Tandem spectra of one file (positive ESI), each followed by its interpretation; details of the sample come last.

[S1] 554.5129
96.082 4 C6H10N+
250.259 9
252.267 20 C17H34N+
253.265 5
264.266 100 C18H34N+
265.270 18
282.275 12
506.488 9
518.487 14
519.496 8
536.504 50 C34H66NO3+ loss of H2O
537.505 27
538.512 8
539.516 5
ID: Probably Cer 34:1;O3, C34H67NO4, as [M+H]+. A better scan would help confirm this. Retention 9.5 min.

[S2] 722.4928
327.075 15
383.139 25
384.154 8
439.199 48 C26H32O4P+
440.209 15
495.266 56 C30H40O4P+
496.265 30
551.334 32
552.334 11
607.391 39 C38H56O4P+ loss of C6H13NO
608.384 16 C37H55NO4P+ loss of C7H14O
663.454 100 C42H64O4P+ loss of C2H5NO
664.457 52
665.460 8
ID: Ion formula probably C44H69NO5P+. Retention 9.1 min.

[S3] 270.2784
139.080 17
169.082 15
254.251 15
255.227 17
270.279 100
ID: Ion formula probably C17H36NO+. Retention 8.8 min.

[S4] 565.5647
256.217 9
278.280 12
281.301 11
282.277 64 C18H36NO+
299.306 8 C18H39N2O+
309.324 22 C20H41N2+
310.310 65 C20H40NO+
311.310 12
313.269 9
327.334 13 C20H43N2O+
465.333 10
549.483 8
550.522 15
565.569 100 C36H73N2O2+ precursor
ID: Ion formula probably C36H73N2O2+. Retention 9.7 min.
Chance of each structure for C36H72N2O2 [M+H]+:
N-[2-(hexadecanoylamino)ethyl]octadecanamide, CCCCCCCCCCCCCCCCCC(=O)NCCNC(=O)CCCCCCCCCCCCCCC (37%)
N-[4-(hexadecanoylamino)butyl]hexadecanamide, CCCCCCCCCCCCCCCC(=O)NCCCCNC(=O)CCCCCCCCCCCCCCC (6%)
none of these (57%)

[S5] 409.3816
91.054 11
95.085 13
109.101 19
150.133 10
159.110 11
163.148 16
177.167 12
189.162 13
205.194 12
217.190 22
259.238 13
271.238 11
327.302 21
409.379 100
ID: Ion formula probably C30H49+. A better scan would help confirm this. Retention 9.2 min.

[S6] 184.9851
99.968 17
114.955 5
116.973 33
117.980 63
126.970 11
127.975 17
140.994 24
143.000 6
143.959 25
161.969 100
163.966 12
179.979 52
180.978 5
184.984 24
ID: Likely inorganic or metal-containing ion. Retention 10.0 min.

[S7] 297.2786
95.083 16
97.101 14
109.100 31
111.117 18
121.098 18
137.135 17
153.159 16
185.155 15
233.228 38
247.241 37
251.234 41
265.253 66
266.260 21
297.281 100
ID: Tentatively the lipid FA 18:1 methyl ester (C19H36O2, [M+H]+). Retention 8.6 min.

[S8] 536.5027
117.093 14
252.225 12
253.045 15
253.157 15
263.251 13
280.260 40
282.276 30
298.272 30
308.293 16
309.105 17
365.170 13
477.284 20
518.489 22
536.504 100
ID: Ion formula probably C34H66NO3+. Some main peaks are unassigned, so the spectrum may be mixed. Retention 8.9 min.

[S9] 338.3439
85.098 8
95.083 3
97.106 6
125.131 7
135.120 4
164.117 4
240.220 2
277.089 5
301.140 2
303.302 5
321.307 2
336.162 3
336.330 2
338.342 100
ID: Composition C22H44NO+; not identified further. A better scan would help confirm this. Retention 8.7 min.

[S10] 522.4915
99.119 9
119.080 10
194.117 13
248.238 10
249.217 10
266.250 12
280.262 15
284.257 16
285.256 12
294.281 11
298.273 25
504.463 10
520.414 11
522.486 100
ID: Ion formula probably C33H64NO3+. A better scan would help confirm this. Retention 8.7 min.

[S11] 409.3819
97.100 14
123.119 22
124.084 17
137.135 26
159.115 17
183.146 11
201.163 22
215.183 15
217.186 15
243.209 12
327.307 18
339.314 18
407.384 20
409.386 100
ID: Ion formula probably C30H49+. Some main peaks are unassigned, so the spectrum may be mixed. Retention 9.2 min.

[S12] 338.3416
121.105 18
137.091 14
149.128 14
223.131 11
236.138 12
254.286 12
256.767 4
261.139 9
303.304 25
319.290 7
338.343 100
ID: Composition C22H44NO+; not identified further. Retention 9.8 min.

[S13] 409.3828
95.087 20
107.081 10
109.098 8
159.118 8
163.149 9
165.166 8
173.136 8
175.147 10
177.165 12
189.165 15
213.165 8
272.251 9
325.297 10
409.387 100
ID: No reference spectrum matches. No formula scored well. Small ions: 163.149 C12H19+, 159.118 C12H15+. Retention 9.2 min.

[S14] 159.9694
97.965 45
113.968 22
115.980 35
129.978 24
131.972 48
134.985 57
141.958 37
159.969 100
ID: Likely inorganic or metal-containing ion. Retention 10.0 min.

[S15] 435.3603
98.984 100 H4O4P+
99.075 7
100.992 17
183.123 10
197.203 10
249.113 8
267.177 6
393.182 9
435.365 12
ID: [M+H]+ of C24H51O4P; best candidate, uncertain: Tris(2-ethylhexyl)phosphate, CCCCC(CC)COP(=O)(OCC(CC)CCCC)OCC(CC)CCCC. Class: Organic phosphoric acids and derivatives. Retention 9.2 min.
Chance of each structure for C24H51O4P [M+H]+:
Tris(2-ethylhexyl)phosphate, CCCCC(CC)COP(=O)(OCC(CC)CCCC)OCC(CC)CCCC (61%)
didodecyl hydrogen phosphate, CCCCCCCCCCCCOP(=O)(O)OCCCCCCCCCCCC (5%)
none of these (34%)

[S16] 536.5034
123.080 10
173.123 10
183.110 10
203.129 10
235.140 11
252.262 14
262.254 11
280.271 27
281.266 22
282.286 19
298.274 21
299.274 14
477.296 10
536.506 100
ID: Ion formula probably C34H66NO3+. Retention 9.0 min.

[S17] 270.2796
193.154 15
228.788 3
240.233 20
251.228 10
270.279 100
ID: Ion formula probably C17H36NO+. Retention 8.7 min.

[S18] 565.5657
117.093 12
227.200 10 C14H27O2+
262.253 16 C18H32N+
282.275 55
282.312 10
283.290 9
299.307 34 C18H39N2O+
309.336 12
310.309 100 C20H40NO+
311.309 28
312.311 10
327.342 46
401.127 9
565.569 70 C36H73N2O2+ precursor
ID: Ion formula probably C36H73N2O2+. Class: Fatty Acyls. Retention 9.7 min.
Chance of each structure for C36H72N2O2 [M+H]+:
N-[2-(hexadecanoylamino)ethyl]octadecanamide, CCCCCCCCCCCCCCCCCC(=O)NCCNC(=O)CCCCCCCCCCCCCCC (32%)
N-[4-(hexadecanoylamino)butyl]hexadecanamide, CCCCCCCCCCCCCCCC(=O)NCCCCNC(=O)CCCCCCCCCCCCCCC (21%)
none of these (47%)

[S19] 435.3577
98.984 100 H4O4P+
116.989 15
206.121 7
267.124 14
277.217 23
325.208 16
433.343 8
ID: [M+H]+ of C24H51O4P; best candidate, uncertain: Tris(2-ethylhexyl)phosphate, CCCCC(CC)COP(=O)(OCC(CC)CCCC)OCC(CC)CCCC. Class: Organic phosphoric acids and derivatives. Retention 9.1 min.
Chance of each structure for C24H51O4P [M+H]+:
Tris(2-ethylhexyl)phosphate, CCCCC(CC)COP(=O)(OCC(CC)CCCC)OCC(CC)CCCC (53%)
trioctyl phosphate, CCCCCCCCOP(=O)(OCCCCCCCC)OCCCCCCCC (3%)
none of these (44%)

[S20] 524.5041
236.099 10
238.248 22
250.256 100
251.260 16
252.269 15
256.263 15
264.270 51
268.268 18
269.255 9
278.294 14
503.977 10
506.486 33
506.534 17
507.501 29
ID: Composition C33H66NO3+; not identified further. Some main peaks are unassigned, so the spectrum may be mixed. Retention 9.6 min.

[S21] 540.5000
87.045 9
147.115 12
225.176 9
236.234 11
238.251 35 C16H32N+
239.255 14
250.251 90 C17H32N+
251.257 24
268.261 8 C17H34NO+
269.257 14
504.477 27 C33H62NO2+ loss of 2 H2O
522.487 100 C33H64NO3+ loss of H2O
523.500 42
524.486 10
ID: Composition C33H66NO4+; not identified further. A better scan would help confirm this. Retention 9.3 min.

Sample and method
Species: Homo sapiens
Instrument: maXis
Preparation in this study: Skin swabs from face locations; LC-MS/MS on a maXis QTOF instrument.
Treatment: Colgate facial cleanser
Time: day 14, 0 hours after use
Material: facial skin swab
Study: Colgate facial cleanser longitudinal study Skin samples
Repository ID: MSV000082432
